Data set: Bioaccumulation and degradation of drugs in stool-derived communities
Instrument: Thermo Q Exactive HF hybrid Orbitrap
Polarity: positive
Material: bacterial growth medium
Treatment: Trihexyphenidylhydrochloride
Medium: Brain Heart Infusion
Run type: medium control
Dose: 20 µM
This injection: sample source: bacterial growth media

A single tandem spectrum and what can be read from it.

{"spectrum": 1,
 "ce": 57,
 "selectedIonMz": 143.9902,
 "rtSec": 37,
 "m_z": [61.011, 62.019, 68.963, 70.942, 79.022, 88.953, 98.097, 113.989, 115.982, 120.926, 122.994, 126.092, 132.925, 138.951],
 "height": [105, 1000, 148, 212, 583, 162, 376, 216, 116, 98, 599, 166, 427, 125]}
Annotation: Unassigned.
